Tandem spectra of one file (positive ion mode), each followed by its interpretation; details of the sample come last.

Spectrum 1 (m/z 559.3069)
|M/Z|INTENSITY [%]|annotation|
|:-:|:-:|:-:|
|201.1220|100||
|199.0923|33|C5H15N2O6+|
|229.1162|30|C8H15N5O3+•|
|313.1860|24||
|197.1255|22||
|357.1762|22|C15H25N4O6+|
|101.0706|19|C4H9N2O+|
|120.0806|16|C8H10N+|
|215.1387|16|C10H19N2O3+|
|356.1231|14||
|110.0709|14|C5H8N3+|
|185.0903|14|C6H11N5O2+•|
|129.1022|13|C6H13N2O+|
|427.1605|13||
|227.0986|12|C5H15N4O6+|
|214.1535|11||
|202.1263|11||
|243.1276|10||
|357.1316|10||
|102.0555|10|C4H8NO2+|
|328.1336|9|C10H22N3O9+|
|298.1404|9||
|171.1144|9||
|315.1615|9|C8H23N6O7+|
|382.2445|8|C18H32N5O4+ loss of C6H11NO5|
|225.1228|8|C11H17N2O3+|
|203.1338|8||
|183.1130|8|C9H15N2O2+|
What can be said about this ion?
Best ion formula, uncertain: C24H43N6O9+. A better scan would help confirm this. Retention time: 3.4 min.

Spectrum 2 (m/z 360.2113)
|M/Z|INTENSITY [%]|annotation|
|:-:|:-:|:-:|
|201.1228|100|C9H17N2O3+ loss of C7H13NO3|
|120.0792|80||
|156.1009|51|C8H14NO2+|
|86.0963|45|C5H12N+|
|110.0700|45||
|129.1026|41|C6H13N2O+|
|141.1026|27|C7H13N2O+|
|215.1356|27||
|84.0801|23|C5H10N+|
|185.1027|21||
|202.1225|19|C13H16NO+ loss of C3H14N2O5|
|159.0903|15||
|127.0872|15|C6H11N2O+|
|136.0740|14||
|167.0878|13||
|138.0938|13||
|178.1307|13||
|237.1342|13||
|195.1088|13||
|121.0840|12||
|177.1062|12||
|152.0820|11|C7H10N3O+|
|140.0796|10||
|93.0475|9||
|212.1351|9||
|213.1232|9|C10H17N2O3+ loss of C6H13NO3|
|275.1292|9||
|112.0855|9||
What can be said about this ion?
C16H30N3O6+; most likely C16H29N3O6 as [M+H]+. No structure assigned. A better scan would help confirm this. Retention time: 3.4 min.

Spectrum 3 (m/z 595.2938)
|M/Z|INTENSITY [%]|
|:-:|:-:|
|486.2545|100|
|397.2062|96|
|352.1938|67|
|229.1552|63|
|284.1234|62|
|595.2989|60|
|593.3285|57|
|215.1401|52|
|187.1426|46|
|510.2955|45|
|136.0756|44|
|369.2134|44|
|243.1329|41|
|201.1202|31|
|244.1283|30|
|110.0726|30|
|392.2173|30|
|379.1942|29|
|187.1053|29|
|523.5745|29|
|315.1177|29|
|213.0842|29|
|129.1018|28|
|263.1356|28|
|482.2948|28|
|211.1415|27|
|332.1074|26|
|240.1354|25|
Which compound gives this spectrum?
Fragments with one fitting formula: 136.0756 C8H10NO+, 129.1018 C6H13N2O+. No formula scored well. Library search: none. Retention time: 3.4 min.

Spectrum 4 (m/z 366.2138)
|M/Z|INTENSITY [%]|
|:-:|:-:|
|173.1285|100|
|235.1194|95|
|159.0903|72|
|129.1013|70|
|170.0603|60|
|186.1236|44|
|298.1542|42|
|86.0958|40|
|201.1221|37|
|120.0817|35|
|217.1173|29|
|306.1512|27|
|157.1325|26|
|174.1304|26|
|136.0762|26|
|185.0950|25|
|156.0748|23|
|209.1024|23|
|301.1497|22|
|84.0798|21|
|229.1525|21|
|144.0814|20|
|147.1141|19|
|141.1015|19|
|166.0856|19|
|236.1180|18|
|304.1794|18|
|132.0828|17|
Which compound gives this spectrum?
Fragments with one fitting formula: 173.1285 C8H17N2O2+, 141.1015 C7H13N2O+, 86.0958 C5H12N+. No formula scored well. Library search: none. Retention time: 3.4 min.

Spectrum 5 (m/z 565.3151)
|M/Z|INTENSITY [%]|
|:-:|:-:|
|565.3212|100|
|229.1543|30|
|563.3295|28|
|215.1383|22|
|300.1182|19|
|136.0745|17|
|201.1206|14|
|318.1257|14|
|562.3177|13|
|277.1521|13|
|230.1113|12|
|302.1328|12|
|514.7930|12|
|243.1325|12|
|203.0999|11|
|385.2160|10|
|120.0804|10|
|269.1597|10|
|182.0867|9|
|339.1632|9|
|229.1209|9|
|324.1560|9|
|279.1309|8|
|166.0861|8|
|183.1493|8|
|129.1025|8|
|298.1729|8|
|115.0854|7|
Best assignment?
Fragments with one fitting formula: 166.0861 C9H12NO2+, 129.1025 C6H13N2O+, 120.0804 C8H10N+. No formula scored well. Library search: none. Retention time: 3.4 min.

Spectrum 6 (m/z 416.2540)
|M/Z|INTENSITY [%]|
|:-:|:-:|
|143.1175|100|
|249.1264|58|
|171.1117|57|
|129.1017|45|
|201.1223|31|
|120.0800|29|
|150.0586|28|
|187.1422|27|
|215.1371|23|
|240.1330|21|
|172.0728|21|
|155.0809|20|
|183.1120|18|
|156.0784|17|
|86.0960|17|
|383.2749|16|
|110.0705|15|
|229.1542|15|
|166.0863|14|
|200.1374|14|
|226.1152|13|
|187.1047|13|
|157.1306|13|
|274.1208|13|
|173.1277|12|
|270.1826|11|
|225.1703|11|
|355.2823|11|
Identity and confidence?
Fragments with one fitting formula: 166.0863 C9H12NO2+, 155.0809 C7H11N2O2+, 143.1175 C7H15N2O+, 129.1017 C6H13N2O+, 86.0960 C5H12N+. No formula scored well. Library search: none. Retention time: 3.5 min.

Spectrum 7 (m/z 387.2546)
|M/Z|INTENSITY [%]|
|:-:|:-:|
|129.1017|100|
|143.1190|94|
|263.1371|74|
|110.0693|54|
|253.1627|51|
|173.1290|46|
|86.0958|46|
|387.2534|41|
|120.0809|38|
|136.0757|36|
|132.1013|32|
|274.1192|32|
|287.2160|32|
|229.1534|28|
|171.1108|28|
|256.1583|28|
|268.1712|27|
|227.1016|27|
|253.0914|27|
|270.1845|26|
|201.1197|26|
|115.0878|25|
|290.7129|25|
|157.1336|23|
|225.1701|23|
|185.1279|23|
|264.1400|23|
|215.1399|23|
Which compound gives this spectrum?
Fragments with one fitting formula: 157.1336 C8H17N2O+, 136.0757 C8H10NO+, 132.1013 C6H14NO2+, 129.1017 C6H13N2O+, 120.0809 C8H10N+, 86.0958 C5H12N+. No formula scored well. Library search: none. Retention time: 3.5 min.

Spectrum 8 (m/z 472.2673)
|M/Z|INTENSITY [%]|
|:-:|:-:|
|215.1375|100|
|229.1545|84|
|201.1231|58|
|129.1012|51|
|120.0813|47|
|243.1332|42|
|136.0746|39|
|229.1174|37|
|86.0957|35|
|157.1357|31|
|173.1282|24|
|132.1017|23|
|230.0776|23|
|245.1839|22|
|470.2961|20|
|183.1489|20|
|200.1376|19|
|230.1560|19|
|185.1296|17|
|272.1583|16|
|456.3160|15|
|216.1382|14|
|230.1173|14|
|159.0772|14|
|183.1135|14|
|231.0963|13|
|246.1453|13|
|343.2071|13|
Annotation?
Fragments with one fitting formula: 173.1282 C8H17N2O2+, 132.1017 C6H14NO2+. No formula scored well. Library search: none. Retention time: 3.5 min.

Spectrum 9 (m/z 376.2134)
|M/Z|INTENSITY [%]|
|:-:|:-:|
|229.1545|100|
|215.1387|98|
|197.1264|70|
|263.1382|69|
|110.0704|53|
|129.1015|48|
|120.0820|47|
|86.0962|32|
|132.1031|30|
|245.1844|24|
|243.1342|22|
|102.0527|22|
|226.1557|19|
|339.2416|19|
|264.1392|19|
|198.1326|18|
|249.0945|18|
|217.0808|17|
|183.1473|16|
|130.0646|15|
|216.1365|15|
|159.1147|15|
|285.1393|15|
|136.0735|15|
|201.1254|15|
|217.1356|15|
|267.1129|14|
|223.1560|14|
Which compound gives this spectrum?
Fragments with one fitting formula: 130.0646 C9H8N+, 86.0962 C5H12N+. No formula scored well. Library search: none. Retention time: 3.5 min.

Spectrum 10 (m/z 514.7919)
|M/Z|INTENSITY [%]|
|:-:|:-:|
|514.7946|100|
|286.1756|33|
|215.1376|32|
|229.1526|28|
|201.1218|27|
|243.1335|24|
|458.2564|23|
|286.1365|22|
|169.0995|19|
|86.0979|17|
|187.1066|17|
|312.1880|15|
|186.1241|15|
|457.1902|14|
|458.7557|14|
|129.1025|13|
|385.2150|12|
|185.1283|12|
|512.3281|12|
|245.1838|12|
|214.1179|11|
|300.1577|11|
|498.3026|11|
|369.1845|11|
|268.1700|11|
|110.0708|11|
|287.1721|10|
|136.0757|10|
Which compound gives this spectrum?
Fragments with one fitting formula: 136.0757 C8H10NO+, 129.1025 C6H13N2O+, 110.0708 C5H8N3+. No formula scored well. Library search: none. Retention time: 3.5 min.

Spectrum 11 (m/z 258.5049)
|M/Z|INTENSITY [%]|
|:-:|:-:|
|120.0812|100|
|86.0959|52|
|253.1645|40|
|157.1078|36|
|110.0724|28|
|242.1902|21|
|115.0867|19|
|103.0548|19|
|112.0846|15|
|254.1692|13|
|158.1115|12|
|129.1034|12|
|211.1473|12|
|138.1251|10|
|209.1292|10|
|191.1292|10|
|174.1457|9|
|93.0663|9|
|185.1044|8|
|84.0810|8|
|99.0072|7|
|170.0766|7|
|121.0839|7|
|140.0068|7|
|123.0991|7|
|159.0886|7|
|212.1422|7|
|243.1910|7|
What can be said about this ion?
No formula scored well. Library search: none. Retention time: 3.5 min.

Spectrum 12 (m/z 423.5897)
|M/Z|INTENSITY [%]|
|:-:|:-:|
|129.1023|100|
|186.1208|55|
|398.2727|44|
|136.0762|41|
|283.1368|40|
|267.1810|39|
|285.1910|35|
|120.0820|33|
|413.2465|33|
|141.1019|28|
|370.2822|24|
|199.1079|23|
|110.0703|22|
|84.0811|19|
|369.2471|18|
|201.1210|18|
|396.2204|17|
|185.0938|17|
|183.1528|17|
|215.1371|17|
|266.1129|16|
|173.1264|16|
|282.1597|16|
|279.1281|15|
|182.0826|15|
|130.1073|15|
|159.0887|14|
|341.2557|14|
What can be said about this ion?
Fragments with one fitting formula: 141.1019 C7H13N2O+, 129.1023 C6H13N2O+, 84.0811 C5H10N+. No formula scored well. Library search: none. Retention time: 3.5 min.

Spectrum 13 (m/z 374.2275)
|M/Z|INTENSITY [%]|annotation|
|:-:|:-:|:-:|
|215.1378|100|C10H19N2O3+ loss of C7H13NO3|
|229.1548|82|C11H21N2O3+ loss of C6H11NO3|
|197.1279|81|C10H17N2O2+ loss of C7H15NO4|
|129.1024|58|C6H13N2O+|
|86.0960|51|C5H12N+|
|157.1323|49||
|120.0795|43||
|143.1187|41||
|263.1356|38||
|217.0818|34|C8H13N2O5+ loss of C9H19NO|
|132.1009|32|C6H14NO2+|
|136.0734|26||
|243.1314|26||
|84.0810|22|C5H10N+|
|189.1211|21||
|354.2112|17||
|84.0459|17||
|211.1420|16||
|185.1292|16||
|261.1225|16|C14H17N2O3+ loss of C3H15NO3|
|102.0544|15|C4H8NO2+|
|224.1752|15|C12H22N3O+ loss of C5H10O5|
|159.0925|14||
|201.1214|14||
|110.0720|13|C5H8N3+|
|188.0684|12||
|258.1623|12||
|115.0873|12|C5H11N2O+|
Which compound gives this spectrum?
Best ion formula, uncertain: C17H32N3O6+. Retention time: 3.5 min.
Possible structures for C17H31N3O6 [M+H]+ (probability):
  Glu-Ile-Leu, CCC(C)C(NC(=O)C(N)CCC(=O)O)C(=O)NC(CC(C)C)C(=O)O: 7%
  Ile-Glu-Ile, CCC(C)C(N)C(=O)NC(CCC(=O)O)C(=O)NC(C(=O)O)C(C)CC: 7%
  Leu-Glu-Leu, CC(C)CC(N)C(=O)NC(CCC(=O)O)C(=O)NC(CC(C)C)C(=O)O: 5%
  Leu-Glu-Ile, CCC(C)C(NC(=O)C(CCC(=O)O)NC(=O)C(N)CC(C)C)C(=O)O: 4%
  other: 77%

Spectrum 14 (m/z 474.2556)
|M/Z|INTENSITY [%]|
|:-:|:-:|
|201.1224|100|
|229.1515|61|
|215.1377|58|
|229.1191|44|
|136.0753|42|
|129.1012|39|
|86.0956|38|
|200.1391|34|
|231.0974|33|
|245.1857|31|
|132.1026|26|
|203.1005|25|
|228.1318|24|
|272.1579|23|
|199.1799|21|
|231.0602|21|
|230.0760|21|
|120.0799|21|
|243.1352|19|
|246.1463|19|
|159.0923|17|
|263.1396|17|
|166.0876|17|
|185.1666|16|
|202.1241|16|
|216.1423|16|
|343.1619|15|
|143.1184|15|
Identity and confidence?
Fragments with one fitting formula: 136.0753 C8H10NO+. No formula scored well. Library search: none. Retention time: 3.5 min.

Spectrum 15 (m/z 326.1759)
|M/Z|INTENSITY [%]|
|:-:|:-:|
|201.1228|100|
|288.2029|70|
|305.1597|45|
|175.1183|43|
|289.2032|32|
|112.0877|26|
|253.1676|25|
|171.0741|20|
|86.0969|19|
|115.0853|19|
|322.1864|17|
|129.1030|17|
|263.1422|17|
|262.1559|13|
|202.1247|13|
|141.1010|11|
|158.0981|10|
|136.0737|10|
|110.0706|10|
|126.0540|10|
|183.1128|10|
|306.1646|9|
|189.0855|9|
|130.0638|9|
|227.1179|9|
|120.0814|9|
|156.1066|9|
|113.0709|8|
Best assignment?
Fragments with one fitting formula: 113.0709 C5H9N2O+, 110.0706 C5H8N3+. No formula scored well. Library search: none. Retention time: 3.5 min.

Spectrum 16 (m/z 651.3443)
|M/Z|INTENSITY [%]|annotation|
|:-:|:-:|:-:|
|651.3461|100|C29H47N8O9+ (precursor)|
|435.2696|84||
|288.1997|35||
|136.0745|21|C6H8N4+•|
|504.2768|18|C20H38N7O8+ loss of C9H9NO|
|436.2760|18|C18H38N5O7+|
|253.1646|15||
|229.1181|13|C10H17N2O4+|
|215.1384|13|C10H19N2O3+|
|187.1054|12||
|201.1237|12|C9H17N2O3+|
|84.0812|11|C5H10N+|
|217.1226|11|C14H17O2+|
|120.0814|10|C8H10N+|
|242.1502|10|C11H20N3O3+|
|129.1044|10||
|197.1241|9|C5H17N4O4+|
|228.1313|8||
|226.1173|8||
|243.1485|8|C15H19N2O+|
|86.0970|8|C5H12N+|
|244.0875|8||
|305.1603|8|C15H21N4O3+|
|245.0949|8||
|419.2336|8||
|110.0712|7|C5H8N3+|
|116.0726|7||
|217.0755|7|C15H9N2+|
Identity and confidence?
C29H47N8O9+; most likely C29H46N8O9 as [M+H]+. No structure assigned. A better scan would help confirm this. Retention time: 3.5 min.

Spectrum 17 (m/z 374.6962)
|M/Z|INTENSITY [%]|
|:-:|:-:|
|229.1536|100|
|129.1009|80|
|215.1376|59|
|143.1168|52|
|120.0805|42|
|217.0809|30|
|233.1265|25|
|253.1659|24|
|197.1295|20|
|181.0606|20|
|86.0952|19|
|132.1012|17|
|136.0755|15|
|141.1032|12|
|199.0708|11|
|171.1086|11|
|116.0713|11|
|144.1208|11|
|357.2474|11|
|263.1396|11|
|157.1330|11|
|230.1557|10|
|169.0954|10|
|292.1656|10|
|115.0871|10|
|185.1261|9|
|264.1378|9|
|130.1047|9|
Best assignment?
Fragments with one fitting formula: 157.1330 C8H17N2O+, 136.0755 C8H10NO+, 120.0805 C8H10N+. No formula scored well. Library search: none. Retention time: 3.5 min.

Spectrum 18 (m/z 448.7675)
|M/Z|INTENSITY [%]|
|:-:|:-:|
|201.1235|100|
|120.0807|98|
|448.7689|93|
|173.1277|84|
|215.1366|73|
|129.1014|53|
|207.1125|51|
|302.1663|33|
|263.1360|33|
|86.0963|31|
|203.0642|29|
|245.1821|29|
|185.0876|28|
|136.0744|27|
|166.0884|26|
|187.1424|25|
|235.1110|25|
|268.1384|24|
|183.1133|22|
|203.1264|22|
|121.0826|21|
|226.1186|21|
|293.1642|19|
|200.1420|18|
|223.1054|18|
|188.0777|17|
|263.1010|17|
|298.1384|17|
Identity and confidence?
Fragments with one fitting formula: 120.0807 C8H10N+, 86.0963 C5H12N+. No formula scored well. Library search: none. Retention time: 3.5 min.

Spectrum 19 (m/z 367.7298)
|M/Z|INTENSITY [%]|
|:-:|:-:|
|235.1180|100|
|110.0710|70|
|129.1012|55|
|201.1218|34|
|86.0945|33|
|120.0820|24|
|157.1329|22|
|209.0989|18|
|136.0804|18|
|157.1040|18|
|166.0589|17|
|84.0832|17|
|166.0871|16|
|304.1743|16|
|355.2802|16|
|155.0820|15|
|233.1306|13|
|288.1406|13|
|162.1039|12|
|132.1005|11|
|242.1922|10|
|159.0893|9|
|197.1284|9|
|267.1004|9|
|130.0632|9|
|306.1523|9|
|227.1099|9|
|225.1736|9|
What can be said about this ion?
Fragments with one fitting formula: 157.1329 C8H17N2O+, 110.0710 C5H8N3+. No formula scored well. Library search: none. Retention time: 3.5 min.

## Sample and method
Sample origin: Homo sapiens
MS platform: maXis
Clinical group: cystic fibrosis
Extract: ethyl acetate and methanol
Method: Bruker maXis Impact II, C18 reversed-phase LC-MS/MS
Material: sputum
Study: Longitudinal CF Sputum Samples
